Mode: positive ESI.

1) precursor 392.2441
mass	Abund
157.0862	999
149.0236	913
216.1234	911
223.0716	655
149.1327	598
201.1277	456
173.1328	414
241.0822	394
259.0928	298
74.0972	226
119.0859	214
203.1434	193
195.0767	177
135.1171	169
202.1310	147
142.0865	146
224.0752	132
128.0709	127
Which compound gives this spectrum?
By mass alone: 173.1328 C13H17+, 128.0709 C6H10NO2+, 119.0859 C9H11+, 74.0972 C4H12N+. Formula: undetermined. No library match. tR 2388 s.

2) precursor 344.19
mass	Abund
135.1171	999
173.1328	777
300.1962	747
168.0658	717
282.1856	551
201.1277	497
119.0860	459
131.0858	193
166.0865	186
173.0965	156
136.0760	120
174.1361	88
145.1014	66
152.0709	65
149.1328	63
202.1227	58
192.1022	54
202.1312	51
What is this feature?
By mass alone: 173.1328 C13H17+, 145.1014 C11H13+, 131.0858 C10H11+, 119.0860 C9H11+. Formula: undetermined. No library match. tR 2385 s.

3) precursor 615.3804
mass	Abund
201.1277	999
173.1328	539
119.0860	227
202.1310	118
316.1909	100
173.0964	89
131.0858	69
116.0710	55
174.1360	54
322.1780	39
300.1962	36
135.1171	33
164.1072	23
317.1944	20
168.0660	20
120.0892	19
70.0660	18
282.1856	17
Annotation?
By mass alone: 173.1328 C13H17+, 131.0858 C10H11+, 119.0860 C9H11+, 116.0710 C5H10NO2+. Formula: undetermined. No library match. tR 2388 s.

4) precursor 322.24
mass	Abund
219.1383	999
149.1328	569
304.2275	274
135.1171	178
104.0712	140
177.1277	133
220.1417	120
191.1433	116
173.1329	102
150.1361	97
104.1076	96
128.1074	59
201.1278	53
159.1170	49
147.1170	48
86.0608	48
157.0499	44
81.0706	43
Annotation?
By mass alone: 173.1329 C13H17+, 128.1074 C7H14NO+, 104.1076 C5H14NO+, 104.0712 C4H10NO2+. Formula: undetermined. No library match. tR 2387 s.

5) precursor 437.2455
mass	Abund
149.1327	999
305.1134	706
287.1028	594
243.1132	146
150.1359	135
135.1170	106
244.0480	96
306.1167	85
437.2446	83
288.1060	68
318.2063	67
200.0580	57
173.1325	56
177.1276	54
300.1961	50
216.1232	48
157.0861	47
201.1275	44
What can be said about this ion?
By mass alone: 173.1325 C13H17+. Formula: undetermined. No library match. tR 2382 s.

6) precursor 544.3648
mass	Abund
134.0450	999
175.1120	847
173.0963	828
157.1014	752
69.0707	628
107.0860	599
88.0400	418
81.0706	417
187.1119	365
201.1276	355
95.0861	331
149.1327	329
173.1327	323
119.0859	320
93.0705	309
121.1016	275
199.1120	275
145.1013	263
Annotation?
By mass alone: 173.1327 C13H17+, 157.1014 C12H13+, 145.1013 C11H13+, 121.1016 C9H13+, 119.0859 C9H11+, 107.0860 C8H11+, 95.0861 C7H11+, 93.0705 C7H9+, 88.0400 C3H6NO2+, 81.0706 C6H9+, 69.0707 C5H9+. Formula: undetermined. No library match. tR 2392 s.

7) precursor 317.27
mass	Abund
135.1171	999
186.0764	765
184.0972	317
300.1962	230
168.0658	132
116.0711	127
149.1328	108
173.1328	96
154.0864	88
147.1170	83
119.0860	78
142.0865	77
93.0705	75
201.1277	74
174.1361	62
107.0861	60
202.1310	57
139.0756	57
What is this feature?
By mass alone: 116.0711 C5H10NO2+, 107.0861 C8H11+, 93.0705 C7H9+. Formula: undetermined. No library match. tR 2393 s.

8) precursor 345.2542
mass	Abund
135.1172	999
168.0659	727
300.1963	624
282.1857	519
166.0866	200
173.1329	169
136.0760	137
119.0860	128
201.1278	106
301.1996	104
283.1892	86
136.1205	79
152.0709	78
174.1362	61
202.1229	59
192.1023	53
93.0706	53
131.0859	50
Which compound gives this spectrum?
By mass alone: 173.1329 C13H17+, 131.0859 C10H11+, 119.0860 C9H11+, 93.0706 C7H9+. Formula: undetermined. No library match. tR 2385 s.

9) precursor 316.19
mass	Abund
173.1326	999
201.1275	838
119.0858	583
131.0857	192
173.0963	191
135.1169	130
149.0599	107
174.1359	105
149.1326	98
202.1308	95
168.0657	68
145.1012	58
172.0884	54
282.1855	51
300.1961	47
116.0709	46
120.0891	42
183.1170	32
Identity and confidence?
By mass alone: 173.1326 C13H17+, 145.1012 C11H13+, 131.0857 C10H11+, 119.0858 C9H11+. Formula: undetermined. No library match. tR 2393 s.

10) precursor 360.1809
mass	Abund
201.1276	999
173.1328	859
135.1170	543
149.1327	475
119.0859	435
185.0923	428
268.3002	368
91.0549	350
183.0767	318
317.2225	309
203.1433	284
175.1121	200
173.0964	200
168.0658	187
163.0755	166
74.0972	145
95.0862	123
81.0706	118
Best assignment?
By mass alone: 173.1328 C13H17+, 119.0859 C9H11+, 95.0862 C7H11+, 91.0549 C7H7+, 81.0706 C6H9+, 74.0972 C4H12N+. Commonly read as 91.0549 (benzyl or tropylium), though other structures fit. Formula: undetermined. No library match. tR 2383 s.

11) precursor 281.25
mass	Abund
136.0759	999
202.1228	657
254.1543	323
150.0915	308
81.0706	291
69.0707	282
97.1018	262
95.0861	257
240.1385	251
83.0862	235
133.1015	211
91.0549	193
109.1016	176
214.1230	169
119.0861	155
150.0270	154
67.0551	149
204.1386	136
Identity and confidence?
By mass alone: 97.1018 C7H13+, 95.0861 C7H11+, 83.0862 C6H11+, 81.0706 C6H9+, 69.0707 C5H9+, 67.0551 C5H7+. Formula: undetermined. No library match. tR 2393 s.

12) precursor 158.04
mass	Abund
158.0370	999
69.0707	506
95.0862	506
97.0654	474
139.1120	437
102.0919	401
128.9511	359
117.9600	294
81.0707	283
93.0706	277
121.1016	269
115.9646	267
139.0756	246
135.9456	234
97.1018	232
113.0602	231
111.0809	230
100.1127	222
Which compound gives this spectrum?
By mass alone: 113.0602 C6H9O2+, 97.0654 C6H9O+, 93.0706 C7H9+, 81.0707 C6H9+. Formula: undetermined. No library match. tR 2383 s.

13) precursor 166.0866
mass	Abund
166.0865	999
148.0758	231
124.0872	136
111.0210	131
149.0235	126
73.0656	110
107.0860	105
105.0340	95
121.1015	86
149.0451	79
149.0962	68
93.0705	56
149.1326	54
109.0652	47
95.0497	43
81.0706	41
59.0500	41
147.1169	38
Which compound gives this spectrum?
By mass alone: 124.0872 C6H10N3+, 109.0652 C7H9O+, 107.0860 C8H11+, 95.0497 C6H7O+, 93.0705 C7H9+, 81.0706 C6H9+, 73.0656 C4H9O+, 59.0500 C3H7O+. Formula: undetermined. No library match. tR 2392 s.

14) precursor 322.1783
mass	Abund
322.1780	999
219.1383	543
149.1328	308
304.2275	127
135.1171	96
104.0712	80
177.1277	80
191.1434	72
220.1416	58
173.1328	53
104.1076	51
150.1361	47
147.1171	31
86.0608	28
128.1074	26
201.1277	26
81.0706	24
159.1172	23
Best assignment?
By mass alone: 173.1328 C13H17+, 147.1171 C11H15+, 104.1076 C5H14NO+, 104.0712 C4H10NO2+, 86.0608 C4H8NO+. Formula: undetermined. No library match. tR 2389 s.

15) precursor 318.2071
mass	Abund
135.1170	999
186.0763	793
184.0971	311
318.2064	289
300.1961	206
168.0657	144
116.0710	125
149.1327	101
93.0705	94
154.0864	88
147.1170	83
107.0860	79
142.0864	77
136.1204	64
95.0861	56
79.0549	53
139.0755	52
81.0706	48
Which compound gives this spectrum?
By mass alone: 147.1170 C11H15+, 116.0710 C5H10NO2+, 107.0860 C8H11+, 95.0861 C7H11+, 93.0705 C7H9+, 79.0549 C6H7+. Formula: undetermined. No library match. tR 2393 s.

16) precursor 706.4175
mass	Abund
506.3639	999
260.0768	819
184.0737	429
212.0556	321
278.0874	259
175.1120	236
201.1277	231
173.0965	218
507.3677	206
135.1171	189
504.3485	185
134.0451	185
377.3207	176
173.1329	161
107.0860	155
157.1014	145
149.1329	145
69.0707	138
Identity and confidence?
By mass alone: 173.1329 C13H17+, 157.1014 C12H13+, 107.0860 C8H11+, 69.0707 C5H9+. Formula: undetermined. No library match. tR 2377 s.

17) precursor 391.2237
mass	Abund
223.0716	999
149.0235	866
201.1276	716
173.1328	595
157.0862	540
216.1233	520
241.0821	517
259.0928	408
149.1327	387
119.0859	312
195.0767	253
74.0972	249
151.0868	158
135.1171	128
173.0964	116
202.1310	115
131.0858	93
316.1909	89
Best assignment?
By mass alone: 173.1328 C13H17+, 131.0858 C10H11+, 119.0859 C9H11+, 74.0972 C4H12N+. Formula: undetermined. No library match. tR 2386 s.

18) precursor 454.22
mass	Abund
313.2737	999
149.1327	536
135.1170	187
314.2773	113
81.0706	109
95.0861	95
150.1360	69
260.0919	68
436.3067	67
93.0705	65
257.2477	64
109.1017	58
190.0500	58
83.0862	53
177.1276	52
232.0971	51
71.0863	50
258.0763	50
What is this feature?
By mass alone: 109.1017 C8H13+, 95.0861 C7H11+, 93.0705 C7H9+, 83.0862 C6H11+, 81.0706 C6H9+, 71.0863 C5H11+. Formula: undetermined. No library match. tR 2383 s.

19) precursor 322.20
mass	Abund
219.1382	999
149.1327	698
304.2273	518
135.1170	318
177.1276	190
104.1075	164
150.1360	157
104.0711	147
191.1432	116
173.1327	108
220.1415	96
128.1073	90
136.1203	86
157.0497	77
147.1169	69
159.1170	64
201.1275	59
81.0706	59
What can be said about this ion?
By mass alone: 173.1327 C13H17+, 159.1170 C12H15+, 147.1169 C11H15+, 104.1075 C5H14NO+, 104.0711 C4H10NO2+, 81.0706 C6H9+. Commonly read as 104.1075 (choline), though other structures fit. Formula: undetermined. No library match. tR 2381 s.

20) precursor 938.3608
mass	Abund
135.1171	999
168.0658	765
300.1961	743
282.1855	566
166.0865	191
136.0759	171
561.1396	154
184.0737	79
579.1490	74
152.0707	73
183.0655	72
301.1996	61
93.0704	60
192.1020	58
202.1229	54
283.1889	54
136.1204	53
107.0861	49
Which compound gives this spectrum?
By mass alone: 93.0704 C7H9+. Formula: undetermined. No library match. tR 2390 s.

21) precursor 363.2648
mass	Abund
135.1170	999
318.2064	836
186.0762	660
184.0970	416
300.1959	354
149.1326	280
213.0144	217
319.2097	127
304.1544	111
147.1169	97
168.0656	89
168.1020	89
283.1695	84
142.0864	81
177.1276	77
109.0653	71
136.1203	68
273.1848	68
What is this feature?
By mass alone: 147.1169 C11H15+, 109.0653 C7H9O+. Formula: undetermined. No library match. tR 2376 s.

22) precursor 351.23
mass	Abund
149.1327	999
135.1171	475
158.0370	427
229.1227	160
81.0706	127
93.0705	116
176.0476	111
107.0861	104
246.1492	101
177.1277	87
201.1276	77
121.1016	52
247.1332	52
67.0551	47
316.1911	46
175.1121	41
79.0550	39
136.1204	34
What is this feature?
By mass alone: 121.1016 C9H13+, 107.0861 C8H11+, 93.0705 C7H9+, 81.0706 C6H9+. Formula: undetermined. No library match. tR 2391 s.

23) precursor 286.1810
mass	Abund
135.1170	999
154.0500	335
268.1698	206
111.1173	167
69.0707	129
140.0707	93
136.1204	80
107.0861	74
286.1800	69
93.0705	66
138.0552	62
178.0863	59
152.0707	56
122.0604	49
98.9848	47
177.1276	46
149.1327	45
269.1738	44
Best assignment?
By mass alone: 111.1173 C8H15+, 107.0861 C8H11+, 93.0705 C7H9+, 69.0707 C5H9+. Formula: undetermined. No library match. tR 2379 s.

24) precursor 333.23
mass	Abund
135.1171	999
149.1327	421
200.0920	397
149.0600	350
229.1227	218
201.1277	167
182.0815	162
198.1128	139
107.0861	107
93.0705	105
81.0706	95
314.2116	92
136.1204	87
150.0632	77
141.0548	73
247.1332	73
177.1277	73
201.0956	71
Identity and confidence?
By mass alone: 107.0861 C8H11+, 93.0705 C7H9+, 81.0706 C6H9+. Formula: undetermined. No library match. tR 2380 s.

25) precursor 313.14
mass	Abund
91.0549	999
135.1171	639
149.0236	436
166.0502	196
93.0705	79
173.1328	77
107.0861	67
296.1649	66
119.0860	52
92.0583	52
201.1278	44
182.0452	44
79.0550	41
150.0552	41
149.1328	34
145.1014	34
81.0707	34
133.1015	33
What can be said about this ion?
By mass alone: 173.1328 C13H17+, 119.0860 C9H11+, 107.0861 C8H11+, 93.0705 C7H9+, 91.0549 C7H7+. Commonly read as 91.0549 (benzyl or tropylium), though other structures fit. Formula: undetermined. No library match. tR 2378 s.

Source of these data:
Species: Aspergillus aculeatus
Instrument: Q Exactive
Study design: Fungal artificial chromosome mass spectrometry (FAC-MS) study in which Aspergillus species extracts are used to detect metabolites from heterologously expressed biosynthetic gene clusters. Runs cover A. aculeatus, A. terreus and A. wentii, four each.
Data set: FAC-MS A terreus
Tags: FAC-MS
